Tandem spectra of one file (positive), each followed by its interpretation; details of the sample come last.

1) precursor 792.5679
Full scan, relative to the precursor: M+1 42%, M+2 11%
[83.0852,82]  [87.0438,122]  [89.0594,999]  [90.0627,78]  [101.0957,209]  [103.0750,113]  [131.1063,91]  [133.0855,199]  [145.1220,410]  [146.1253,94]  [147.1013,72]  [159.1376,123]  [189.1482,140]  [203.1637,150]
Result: Low-mass fragments fit 159.1376 C9H19O2+, 147.1013 C7H15O3+, 145.1220 C8H17O2+, 133.0855 C6H13O3+, 131.1063 C7H15O2+, 103.0750 C5H11O2+, 101.0957 C6H13O+, 89.0594 C4H9O2+, 87.0438 C4H7O2+, 83.0852 C6H11+. Possible markers: 133.0855 (polyethylene glycol unit), 89.0594 (polyethylene glycol unit). tR 558 s. Energy setting: 35.

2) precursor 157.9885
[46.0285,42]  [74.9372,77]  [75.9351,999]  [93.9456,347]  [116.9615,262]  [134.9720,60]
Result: Likely inorganic or metal-containing ion. tR 558 s. Energy setting: 35.

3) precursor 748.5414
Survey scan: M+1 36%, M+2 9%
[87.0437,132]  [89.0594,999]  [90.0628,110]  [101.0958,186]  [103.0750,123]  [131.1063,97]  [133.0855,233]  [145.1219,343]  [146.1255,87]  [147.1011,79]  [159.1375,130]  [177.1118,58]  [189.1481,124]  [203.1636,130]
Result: Ion C36H78NO14+, likely [M+NH4]+ of C36H74O14; structure open. tR 559 s. Energy setting: 35.
Peak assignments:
- 203.1636 C11H23O3+
- 189.1481 C10H21O3+
- 177.1118 C8H17O4+
- 159.1375 C9H19O2+
- 147.1011 C7H15O3+
- 145.1219 C8H17O2+
- 133.0855 C6H13O3+
- 131.1063 C7H15O2+
- 103.0750 C5H11O2+
- 101.0958 C6H13O+
- 89.0594 C4H9O2+
- 87.0437 C4H7O2+

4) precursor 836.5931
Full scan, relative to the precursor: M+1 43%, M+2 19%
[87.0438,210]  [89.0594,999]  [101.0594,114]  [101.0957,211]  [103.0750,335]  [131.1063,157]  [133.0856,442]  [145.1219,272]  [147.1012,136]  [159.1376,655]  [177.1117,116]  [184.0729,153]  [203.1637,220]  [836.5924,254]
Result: Ion C40H86NO16+, likely [M+NH4]+ of C40H82O16; structure open. tR 559 s. Energy setting: 35.
Peak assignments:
- 836.5924 C40H86NO16+ (precursor)
- 203.1637 C11H23O3+
- 184.0729 C9H12O4+•
- 177.1117 C8H17O4+
- 159.1376 C9H19O2+
- 147.1012 C7H15O3+
- 145.1219 C8H17O2+
- 133.0856 C6H13O3+
- 131.1063 C7H15O2+
- 103.0750 C5H11O2+
- 101.0957 C6H13O+
- 101.0594 C5H9O2+
- 89.0594 C4H9O2+
- 87.0438 C4H7O2+

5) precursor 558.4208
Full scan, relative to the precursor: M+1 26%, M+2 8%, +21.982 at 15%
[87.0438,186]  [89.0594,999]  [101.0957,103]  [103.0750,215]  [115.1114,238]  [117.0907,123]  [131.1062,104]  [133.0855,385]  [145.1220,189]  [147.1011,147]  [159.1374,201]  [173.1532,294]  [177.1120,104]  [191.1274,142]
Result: Ion formula probably C27H60NO10+. tR 560 s. Energy setting: 35.
Peak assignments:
- 191.1274 C9H19O4+
- 177.1120 C8H17O4+
- 173.1532 C10H21O2+
- 159.1374 C9H19O2+
- 147.1011 C7H15O3+
- 145.1220 C8H17O2+
- 133.0855 C6H13O3+
- 131.1062 C7H15O2+
- 117.0907 C6H13O2+
- 115.1114 C7H15O+
- 103.0750 C5H11O2+
- 101.0957 C6H13O+
- 89.0594 C4H9O2+
- 87.0438 C4H7O2+

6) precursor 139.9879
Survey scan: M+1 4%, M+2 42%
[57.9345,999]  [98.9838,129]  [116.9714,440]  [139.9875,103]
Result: Likely inorganic or metal-containing ion. tR 560 s. Energy setting: 35.

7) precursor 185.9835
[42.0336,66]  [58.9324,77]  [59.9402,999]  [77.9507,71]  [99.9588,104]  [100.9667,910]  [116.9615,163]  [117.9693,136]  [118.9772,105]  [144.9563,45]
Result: Likely inorganic or metal-containing ion. tR 560 s. Energy setting: 35.

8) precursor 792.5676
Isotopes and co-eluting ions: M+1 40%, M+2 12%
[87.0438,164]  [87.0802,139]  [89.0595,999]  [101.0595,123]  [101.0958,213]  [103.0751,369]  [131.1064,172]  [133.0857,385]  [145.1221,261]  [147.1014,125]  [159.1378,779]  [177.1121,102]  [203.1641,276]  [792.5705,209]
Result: Low-mass fragments fit 159.1378 C9H19O2+, 147.1014 C7H15O3+, 145.1221 C8H17O2+, 133.0857 C6H13O3+, 131.1064 C7H15O2+, 103.0751 C5H11O2+, 101.0958 C6H13O+, 101.0595 C5H9O2+, 89.0595 C4H9O2+, 87.0802 C5H11O+, 87.0438 C4H7O2+. Possible markers: 133.0857 (polyethylene glycol unit), 89.0595 (polyethylene glycol unit). tR 561 s. Energy setting: 35.

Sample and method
Source: Homo sapiens
Mass spectrometer: Thermo Orbitrap Fusion Lumos Tribrid
Study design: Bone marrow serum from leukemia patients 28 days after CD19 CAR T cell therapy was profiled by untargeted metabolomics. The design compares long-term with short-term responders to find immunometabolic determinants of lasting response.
Sample metadata: clinical group: leukemia, short-term responder to CD19 CAR T therapy; time: day 28 after CAR T infusion; method: reversed-phase positive; material: bone marrow serum; treatment: CD19 CAR T cell therapy
Dataset: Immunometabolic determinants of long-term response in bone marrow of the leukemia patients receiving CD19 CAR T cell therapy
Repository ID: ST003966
